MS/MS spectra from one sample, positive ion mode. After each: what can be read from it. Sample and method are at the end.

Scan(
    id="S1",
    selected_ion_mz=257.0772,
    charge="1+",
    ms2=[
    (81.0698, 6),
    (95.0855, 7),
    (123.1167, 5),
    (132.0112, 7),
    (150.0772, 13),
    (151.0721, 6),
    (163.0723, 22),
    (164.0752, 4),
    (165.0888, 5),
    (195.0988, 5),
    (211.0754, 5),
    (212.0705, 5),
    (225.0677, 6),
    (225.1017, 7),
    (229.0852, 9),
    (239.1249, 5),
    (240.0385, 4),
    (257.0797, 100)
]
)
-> Low-mass fragments fit 150.0772 C6H8N5+, 95.0855 C7H11+, 81.0698 C6H9+. No formula scored well. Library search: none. Observed at 203 s.

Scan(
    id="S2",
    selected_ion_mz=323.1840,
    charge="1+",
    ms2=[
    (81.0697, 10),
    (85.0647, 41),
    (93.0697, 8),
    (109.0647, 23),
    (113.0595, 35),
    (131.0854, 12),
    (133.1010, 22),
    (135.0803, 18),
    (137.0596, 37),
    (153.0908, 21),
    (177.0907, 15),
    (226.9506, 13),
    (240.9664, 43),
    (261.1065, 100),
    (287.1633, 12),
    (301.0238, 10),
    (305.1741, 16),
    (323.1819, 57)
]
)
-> Precursor loses H2O to 305.1741, 2 H2O to 287.1633. Low-mass fragments fit 153.0908 C9H13O2+, 137.0596 C8H9O2+, 135.0803 C9H11O+, 133.1010 C10H13+, 131.0854 C10H11+, 113.0595 C6H9O2+, 109.0647 C7H9O+, 93.0697 C7H9+, 85.0647 C5H9O+, 81.0697 C6H9+. No formula scored well. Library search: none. Observed at 204 s.

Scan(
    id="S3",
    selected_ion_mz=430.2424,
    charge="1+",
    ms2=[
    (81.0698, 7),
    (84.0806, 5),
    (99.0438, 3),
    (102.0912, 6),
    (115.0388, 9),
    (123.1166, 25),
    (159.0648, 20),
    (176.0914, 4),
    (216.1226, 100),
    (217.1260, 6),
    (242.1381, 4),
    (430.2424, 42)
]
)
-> [M+H]+ of C21H35NO8, probably COC(=O)CCC(=O)OCCN1C(C)(C)CC(OC(=O)CCC(=O)OC)CC1(C)C. Class: Carboxylic acids and derivatives. Estimated probability 0.78. Observed at 202 s.
Chance of each structure for C21H35NO8 [M+H]+: COC(=O)CCC(=O)OCCN1C(C)(C)CC(OC(=O)CCC(=O)OC)CC1(C)C, p=0.78 | other, p=0.22
Assigned peaks: 430.2424 = precursor | 242.1381 = C12H20NO4+ | 216.1226 = C10H18NO4+ | 176.0914 = C7H14NO4+ | 159.0648 = C7H11O4+ | 123.1166 = C9H15+ | 115.0388 = C5H7O3+ | 102.0912 = C5H12NO+ | 84.0806 = C5H10N+ tetrahydropyridinium (piperidine type) | 81.0698 = C6H9+

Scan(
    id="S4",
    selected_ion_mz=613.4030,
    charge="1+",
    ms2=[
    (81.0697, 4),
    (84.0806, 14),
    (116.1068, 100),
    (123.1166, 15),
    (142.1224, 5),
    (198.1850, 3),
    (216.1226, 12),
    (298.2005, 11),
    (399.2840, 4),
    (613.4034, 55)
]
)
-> Likely formula C32H56N2O9 ([M+H]+, ion C32H57N2O9+). Estimated probability 0.78. Observed at 189 s.
Assigned peaks: 613.4034 = precursor | 298.2005 = C16H28NO4+ | 216.1226 = C10H18NO4+ | 142.1224 = C8H16NO+ | 123.1166 = C9H15+ | 116.1068 = C6H14NO+ | 84.0806 = C5H10N+ | 81.0697 = C6H9+

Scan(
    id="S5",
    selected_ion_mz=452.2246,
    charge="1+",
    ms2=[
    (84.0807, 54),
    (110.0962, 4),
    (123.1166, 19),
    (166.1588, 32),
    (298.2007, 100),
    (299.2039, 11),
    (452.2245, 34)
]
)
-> Tentatively COC(=O)CCC(=O)OCCN1C(C)(C)CC(OC(=O)CCC(=O)OC)CC1(C)C (C21H35NO8, [M+Na]+). Estimated probability 0.52. Observed at 202 s.
Chance of each structure for C21H35NO8 [M+Na]+: COC(=O)CCC(=O)OCCN1C(C)(C)CC(OC(=O)CCC(=O)OC)CC1(C)C, p=0.52 | other, p=0.48
Assigned peaks: 452.2245 = precursor | 298.2007 = C16H28NO4+ | 166.1588 = C11H20N+ | 123.1166 = C9H15+ | 110.0962 = C7H12N+ | 84.0807 = C5H10N+

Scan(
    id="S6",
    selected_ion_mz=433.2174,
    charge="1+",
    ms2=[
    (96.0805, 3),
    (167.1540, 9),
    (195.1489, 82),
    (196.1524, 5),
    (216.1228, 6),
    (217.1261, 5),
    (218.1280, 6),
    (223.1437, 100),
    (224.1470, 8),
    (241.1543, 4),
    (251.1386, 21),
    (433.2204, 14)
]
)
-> Low-mass fragments fit 167.1540 C10H19N2+. Candidate ion formulas, none certain: C20H37N2O4S2+ (82% of fragment height). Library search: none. Observed at 205 s.

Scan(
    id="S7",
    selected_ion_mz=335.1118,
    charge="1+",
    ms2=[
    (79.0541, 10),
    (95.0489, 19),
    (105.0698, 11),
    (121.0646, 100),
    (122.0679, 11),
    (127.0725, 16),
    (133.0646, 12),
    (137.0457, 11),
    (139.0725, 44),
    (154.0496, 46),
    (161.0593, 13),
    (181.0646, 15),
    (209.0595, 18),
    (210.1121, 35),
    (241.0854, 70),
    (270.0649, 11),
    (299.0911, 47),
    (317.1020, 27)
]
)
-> Best ion formula, uncertain: C17H19O7+. Estimated probability 0.81. Observed at 196 s.
Assigned peaks: 317.1020 = C17H17O6+ (loss of H2O) | 299.0911 = C17H15O5+ (loss of 2 H2O) | 241.0854 = C15H13O3+ (loss of C2H6O4) | 209.0595 = C14H9O2+ | 181.0646 = C13H9O+ | 161.0593 = C10H9O2+ | 133.0646 = C9H9O+ | 121.0646 = C8H9O+ | 105.0698 = C8H9+ | 95.0489 = C6H7O+ | 79.0541 = C6H7+

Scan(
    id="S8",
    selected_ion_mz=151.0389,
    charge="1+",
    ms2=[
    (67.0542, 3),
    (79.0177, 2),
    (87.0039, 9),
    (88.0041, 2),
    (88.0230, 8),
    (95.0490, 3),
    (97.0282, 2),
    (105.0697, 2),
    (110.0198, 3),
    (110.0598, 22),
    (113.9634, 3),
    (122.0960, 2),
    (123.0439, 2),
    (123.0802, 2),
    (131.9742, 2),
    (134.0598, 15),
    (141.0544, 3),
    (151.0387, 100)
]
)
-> The ion is C8H7O3+. This scan alone may not settle the call. Observed at 194 s.

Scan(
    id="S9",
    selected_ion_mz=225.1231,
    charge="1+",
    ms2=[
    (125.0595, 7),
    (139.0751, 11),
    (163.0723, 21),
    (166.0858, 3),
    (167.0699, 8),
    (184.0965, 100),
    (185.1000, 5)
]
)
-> Best ion formula, uncertain: C11H17N2O3+. Estimated probability 0.51. Observed at 199 s.
Assigned peaks: 184.0965 = C9H14NO3+ (loss of C2H3N) | 167.0699 = C9H11O3+ (loss of C2H6N2) | 139.0751 = C8H11O2+ (loss of C3H6N2O) | 125.0595 = C7H9O2+

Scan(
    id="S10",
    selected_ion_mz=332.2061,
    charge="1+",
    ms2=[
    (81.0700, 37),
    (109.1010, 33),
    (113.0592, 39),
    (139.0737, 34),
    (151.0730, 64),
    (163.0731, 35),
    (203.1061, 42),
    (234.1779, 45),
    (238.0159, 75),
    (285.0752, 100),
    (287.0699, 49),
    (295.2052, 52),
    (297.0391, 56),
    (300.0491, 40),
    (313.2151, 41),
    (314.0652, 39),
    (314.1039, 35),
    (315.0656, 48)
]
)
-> Best ion formula, uncertain: C16H30NO6+. This scan alone may not settle the call. Some main peaks are unassigned, so the spectrum may be mixed. Observed at 191 s.

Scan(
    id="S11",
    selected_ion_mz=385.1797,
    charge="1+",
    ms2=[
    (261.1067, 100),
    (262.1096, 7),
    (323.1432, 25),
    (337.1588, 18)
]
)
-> Best ion formula, uncertain: C13H26N6NaO6+. Estimated probability 0.67. Observed at 203 s.
Chance of each structure for C13H26N6O6 [M+Na]+: COCN(COC)c1nc(N(CO)CO)nc(N(COC)COC)n1, p=0.32 | COCN(CO)c1nc(N(CO)COC)nc(N(COC)COC)n1, p=0.12 | other, p=0.56
Assigned peaks: 337.1588 = C12H22N6NaO4+ (loss of CH4O2) | 323.1432 = C11H20N6NaO4+ (loss of C2H6O2) | 261.1067 = C8H15N5O5+•

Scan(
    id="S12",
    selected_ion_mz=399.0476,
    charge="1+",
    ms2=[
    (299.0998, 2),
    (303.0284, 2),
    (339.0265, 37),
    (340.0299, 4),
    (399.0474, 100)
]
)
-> Likely formula C15H18Cl2N2O5 ([M+Na]+, ion C15H18Cl2N2NaO5+). This ion alone may not settle the call. Estimated probability 0.76. Observed at 197 s.
Assigned peaks: 399.0474 = precursor | 339.0265 = C13H14Cl2N2NaO3+ (loss of C2H4O2) | 303.0284 = C12H13Cl2N2O3+ (loss of C3H5NaO2) | 299.0998 = C14H16N2NaO4+ (loss of CH2Cl2O)

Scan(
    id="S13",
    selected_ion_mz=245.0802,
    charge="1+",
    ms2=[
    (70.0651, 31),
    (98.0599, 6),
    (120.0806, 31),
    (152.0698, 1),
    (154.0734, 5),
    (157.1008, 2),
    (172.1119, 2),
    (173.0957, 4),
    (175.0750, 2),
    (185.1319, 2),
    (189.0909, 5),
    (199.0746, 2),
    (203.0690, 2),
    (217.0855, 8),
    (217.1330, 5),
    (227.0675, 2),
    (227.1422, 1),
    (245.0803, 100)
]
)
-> Precursor loses CO to 217.0855. Low-mass fragments fit 157.1008 C12H13+, 98.0599 C5H8NO+, 70.0651 C4H8N+. Often a marker: 70.0651 (proline immonium); isomers are possible. No formula scored well. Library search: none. Observed at 185 s.

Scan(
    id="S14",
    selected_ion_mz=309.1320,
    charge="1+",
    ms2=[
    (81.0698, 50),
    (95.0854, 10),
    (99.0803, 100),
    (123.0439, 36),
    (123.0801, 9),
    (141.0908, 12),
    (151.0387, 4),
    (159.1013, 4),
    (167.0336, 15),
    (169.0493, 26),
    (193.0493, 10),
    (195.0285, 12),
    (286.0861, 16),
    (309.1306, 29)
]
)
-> Tentatively 11-Hydroxycurvularin, CC1CCCC(O)CC(=O)c2c(O)cc(O)cc2CC(=O)O1 (C16H20O6, [M+H]+). Estimated probability 0.68. Observed at 203 s.
Chance of each structure for C16H20O6 [M+H]+: 11-Hydroxycurvularin, CC1CCCC(O)CC(=O)c2c(O)cc(O)cc2CC(=O)O1, p=0.68 | Curvulone C, CC1CCCC(CC(=O)c2c(O)cc(O)cc2CC(=O)O)O1, p=0.09 | Sumalactone D, CC(O)C1CCCCC(=O)c2c(O)cc(O)cc2CC(=O)O1, p=0.04 | other, p=0.19
Assigned peaks: 309.1306 = precursor | 195.0285 = C9H7O5+ | 193.0493 = C10H9O4+ | 169.0493 = C8H9O4+ | 167.0336 = C8H7O4+ | 159.1013 = C8H15O3+ | 151.0387 = C8H7O3+ | 141.0908 = C8H13O2+ | 123.0801 = C8H11O+ | 123.0439 = C7H7O2+ | 99.0803 = C6H11O+ | 95.0854 = C7H11+ | 81.0698 = C6H9+

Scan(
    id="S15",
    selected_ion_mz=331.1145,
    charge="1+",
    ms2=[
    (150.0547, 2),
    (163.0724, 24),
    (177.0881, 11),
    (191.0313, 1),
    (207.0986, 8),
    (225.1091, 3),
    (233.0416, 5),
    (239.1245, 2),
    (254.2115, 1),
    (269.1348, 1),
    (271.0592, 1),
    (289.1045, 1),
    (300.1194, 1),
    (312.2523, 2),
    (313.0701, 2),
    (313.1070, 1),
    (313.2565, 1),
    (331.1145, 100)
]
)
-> Likely formula C16H20O6 ([M+Na]+, ion C16H20NaO6+). Estimated probability 0.85. Observed at 203 s.
Chance of each structure for C16H20O6 [M+Na]+: 11-Hydroxycurvularin, CC1CCCC(O)CC(=O)c2c(O)cc(O)cc2CC(=O)O1, p=0.18 | Curvulone C, CC1CCCC(CC(=O)c2c(O)cc(O)cc2CC(=O)O)O1, p=0.03 | other, p=0.79
Assigned peaks: 331.1145 = precursor | 233.0416 = C10H10NaO5+ (loss of C6H10O) | 207.0986 = C10H16NaO3+ | 177.0881 = C9H14NaO2+ | 163.0724 = C8H12NaO2+

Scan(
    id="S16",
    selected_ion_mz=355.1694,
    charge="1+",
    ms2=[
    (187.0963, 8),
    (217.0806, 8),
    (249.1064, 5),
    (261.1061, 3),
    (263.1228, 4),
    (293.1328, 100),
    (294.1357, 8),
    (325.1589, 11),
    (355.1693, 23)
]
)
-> Best ion formula, uncertain: C12H24N6NaO5+. Estimated probability 0.67. Observed at 200 s.
Chance of each structure for C12H24N6O5 [M+Na]+: COCN(COC)c1nc(NCO)nc(N(COC)COC)n1, p=0.20 | COCNc1nc(N(CO)COC)nc(N(COC)COC)n1, p=0.15 | other, p=0.65
Assigned peaks: 355.1693 = precursor | 325.1589 = C11H22N6NaO4+ (loss of CH2O) | 293.1328 = C10H18N6NaO3+ (loss of C2H6O2) | 263.1228 = C9H16N6NaO2+ (loss of C3H8O3) | 249.1064 = C8H14N6NaO2+

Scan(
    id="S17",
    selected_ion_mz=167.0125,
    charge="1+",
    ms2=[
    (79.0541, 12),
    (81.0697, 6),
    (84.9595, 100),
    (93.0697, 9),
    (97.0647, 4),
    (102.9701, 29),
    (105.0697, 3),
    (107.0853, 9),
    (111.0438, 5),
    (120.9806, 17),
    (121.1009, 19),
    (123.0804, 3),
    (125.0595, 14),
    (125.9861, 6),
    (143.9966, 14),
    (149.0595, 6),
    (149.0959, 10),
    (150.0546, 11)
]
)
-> Reads as inorganic or metal-containing ion. This scan alone may not settle the call. Estimated probability 0.78. Observed at 191 s.

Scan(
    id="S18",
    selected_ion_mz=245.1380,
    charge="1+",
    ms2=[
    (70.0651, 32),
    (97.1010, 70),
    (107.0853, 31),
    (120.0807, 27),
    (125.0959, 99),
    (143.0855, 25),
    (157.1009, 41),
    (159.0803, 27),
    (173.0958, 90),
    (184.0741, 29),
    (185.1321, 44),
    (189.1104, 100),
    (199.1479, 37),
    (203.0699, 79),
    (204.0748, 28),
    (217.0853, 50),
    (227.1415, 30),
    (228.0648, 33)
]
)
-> Low-mass fragments fit 125.0959 C8H13O+, 120.0807 C8H10N+, 107.0853 C8H11+, 97.1010 C7H13+, 70.0651 C4H8N+. Often a marker: 120.0807 (phenylalanine immonium), 70.0651 (proline immonium); isomers are possible. No formula scored well. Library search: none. Observed at 195 s.

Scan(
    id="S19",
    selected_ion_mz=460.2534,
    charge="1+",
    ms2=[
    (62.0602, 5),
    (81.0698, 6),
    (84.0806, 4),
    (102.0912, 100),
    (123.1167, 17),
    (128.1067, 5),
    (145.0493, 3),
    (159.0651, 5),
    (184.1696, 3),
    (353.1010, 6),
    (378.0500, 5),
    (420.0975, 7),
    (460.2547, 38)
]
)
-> Likely formula C22H37NO9 ([M+H]+, ion C22H38NO9+). This scan alone may not settle the call. Estimated probability 0.74. Observed at 201 s.
Chance of each structure for C22H37NO9 [M+H]+: COC(=O)CCC(=O)OCCOC(=O)CCC(=O)OCCN1C(C)(C)CC(O)CC1(C)C (in silico), p=0.13 | other, p=0.87
Assigned peaks: 460.2547 = precursor | 159.0651 = C7H11O4+ | 128.1067 = C7H14NO+ | 123.1167 = C9H15+ | 102.0912 = C5H12NO+ | 84.0806 = C5H10N+ | 81.0698 = C6H9+ | 62.0602 = C2H8NO+

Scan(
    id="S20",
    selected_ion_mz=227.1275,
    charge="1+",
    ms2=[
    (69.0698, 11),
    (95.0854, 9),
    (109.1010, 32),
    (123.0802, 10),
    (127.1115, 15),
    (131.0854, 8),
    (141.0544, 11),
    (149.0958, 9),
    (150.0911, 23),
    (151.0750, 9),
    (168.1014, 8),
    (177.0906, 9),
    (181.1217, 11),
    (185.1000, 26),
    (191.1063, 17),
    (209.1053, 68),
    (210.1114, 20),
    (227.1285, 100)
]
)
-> Best ion formula, uncertain: C12H19O4+. Estimated probability 0.83. Observed at 196 s.
Assigned peaks: 227.1285 = precursor | 191.1063 = C12H15O2+ (loss of 2 H2O) | 181.1217 = C11H17O2+ (loss of CH2O2) | 177.0906 = C11H13O2+ (loss of CH6O2) | 151.0750 = C9H11O2+ (loss of C3H8O2) | 149.0958 = C10H13O+ (loss of C2H6O3) | 141.0544 = C7H9O3+ (loss of C5H10O) | 131.0854 = C10H11+ (loss of C2H8O4) | 127.1115 = C8H15O+ | 123.0802 = C8H11O+ | 109.1010 = C8H13+ | 95.0854 = C7H11+ | 69.0698 = C5H9+

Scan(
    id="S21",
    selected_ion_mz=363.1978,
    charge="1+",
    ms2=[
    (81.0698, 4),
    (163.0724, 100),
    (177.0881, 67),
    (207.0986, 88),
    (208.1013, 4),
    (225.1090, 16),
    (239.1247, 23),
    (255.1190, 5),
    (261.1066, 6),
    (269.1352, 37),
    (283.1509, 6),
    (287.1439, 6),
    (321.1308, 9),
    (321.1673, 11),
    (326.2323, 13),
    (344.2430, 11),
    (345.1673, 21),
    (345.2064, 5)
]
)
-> Likely formula C13H26N6O6 ([M+H]+, ion C13H27N6O6+). Class: Organonitrogen compounds. This scan alone may not settle the call. Estimated probability 0.88. Observed at 204 s.
Chance of each structure for C13H26N6O6 [M+H]+: COCN(CO)c1nc(N(CO)COC)nc(N(COC)COC)n1, p=0.38 | COCN(COC)c1nc(N(CO)CO)nc(N(COC)COC)n1, p=0.17 | COCN(CO)c1nc(N(COC)COC)nc(N(CO)C(C)O)n1, p=0.03 | other, p=0.42
Assigned peaks: 283.1509 = C11H19N6O3+ (loss of C2H8O3) | 269.1352 = C10H17N6O3+ (loss of C3H10O3) | 177.0881 = C7H9N6+ | 163.0724 = C6H7N6+ | 81.0698 = C6H9+

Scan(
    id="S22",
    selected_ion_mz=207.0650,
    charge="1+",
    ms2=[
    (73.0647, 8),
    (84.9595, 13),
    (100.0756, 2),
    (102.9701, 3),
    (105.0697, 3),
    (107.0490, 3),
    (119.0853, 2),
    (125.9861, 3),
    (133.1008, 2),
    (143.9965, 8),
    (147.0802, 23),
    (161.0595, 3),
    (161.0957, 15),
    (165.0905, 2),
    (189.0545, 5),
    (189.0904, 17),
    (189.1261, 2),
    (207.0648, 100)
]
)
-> Best ion formula, uncertain: C11H11O4+. Observed at 190 s.

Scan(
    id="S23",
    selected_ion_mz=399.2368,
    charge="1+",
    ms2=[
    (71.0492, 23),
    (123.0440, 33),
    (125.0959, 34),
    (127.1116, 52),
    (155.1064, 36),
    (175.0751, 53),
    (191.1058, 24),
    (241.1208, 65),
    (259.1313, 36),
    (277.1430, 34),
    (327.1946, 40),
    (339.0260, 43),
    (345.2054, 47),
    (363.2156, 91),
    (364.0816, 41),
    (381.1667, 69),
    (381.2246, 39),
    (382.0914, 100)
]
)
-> Likely formula C21H34O7 ([M+H]+, ion C21H35O7+). Estimated probability 0.94. Observed at 204 s.
Assigned peaks: 363.2156 = C21H31O5+ (loss of 2 H2O) | 345.2054 = C21H29O4+ (loss of 3 H2O) | 327.1946 = C21H27O3+ (loss of H8O4) | 191.1058 = C12H15O2+ | 175.0751 = C11H11O2+ | 155.1064 = C9H15O2+ | 127.1116 = C8H15O+ | 125.0959 = C8H13O+ | 123.0440 = C7H7O2+ | 71.0492 = C4H7O+

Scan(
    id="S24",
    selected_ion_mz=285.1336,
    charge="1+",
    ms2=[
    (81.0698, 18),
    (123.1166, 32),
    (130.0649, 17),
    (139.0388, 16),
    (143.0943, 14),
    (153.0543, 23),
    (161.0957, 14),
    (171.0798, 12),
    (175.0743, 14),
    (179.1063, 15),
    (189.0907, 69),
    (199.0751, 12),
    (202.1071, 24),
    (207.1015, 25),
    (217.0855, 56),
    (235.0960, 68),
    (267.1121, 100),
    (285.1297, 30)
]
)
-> Likely formula C14H20O6 ([M+H]+, ion C14H21O6+). Estimated probability 0.92. Observed at 187 s.
Assigned peaks: 285.1297 = precursor | 235.0960 = C13H15O4+ (loss of CH6O2) | 217.0855 = C13H13O3+ (loss of CH8O3) | 207.1015 = C12H15O3+ (loss of C2H6O3) | 199.0751 = C13H11O2+ (loss of CH10O4) | 189.0907 = C12H13O2+ (loss of C2H8O4) | 179.1063 = C11H15O2+ | 175.0743 = C11H11O2+ | 171.0798 = C12H11O+ | 161.0957 = C11H13O+ | 153.0543 = C8H9O3+ | 139.0388 = C7H7O3+ | 123.1166 = C9H15+ | 81.0698 = C6H9+

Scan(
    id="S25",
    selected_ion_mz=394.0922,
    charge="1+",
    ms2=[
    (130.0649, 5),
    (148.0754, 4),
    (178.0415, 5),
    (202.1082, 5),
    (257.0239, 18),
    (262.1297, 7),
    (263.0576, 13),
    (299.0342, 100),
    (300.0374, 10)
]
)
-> Likely formula C15H18Cl2N2O5 ([M+NH4]+, ion C15H22Cl2N3O5+). Estimated probability 0.82. Observed at 197 s.
Chance of each structure for C15H18Cl2N2O5 [M+NH4]+: CC(=O)Nc1ccc(C(O)C(COC(C)=O)NC(=O)C(Cl)Cl)cc1 (in silico), p=0.20 | other, p=0.80
Assigned peaks: 299.0342 = C13H13Cl2N2O2+ (loss of C2H9NO3) | 263.0576 = C13H12ClN2O2+ | 257.0239 = C11H11Cl2N2O+ | 178.0415 = C10H9ClN+ | 130.0649 = C9H8N+

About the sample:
Organism: Alternaria
Mass spectrometer: Q Exactive
Preparation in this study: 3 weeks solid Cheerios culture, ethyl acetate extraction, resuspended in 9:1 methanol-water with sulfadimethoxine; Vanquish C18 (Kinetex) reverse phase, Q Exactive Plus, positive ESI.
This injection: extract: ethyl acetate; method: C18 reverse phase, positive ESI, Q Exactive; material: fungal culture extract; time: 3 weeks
Title: Chemical and Genetic Fungal Diversity
Tags: LCMS, ALTERNARIA
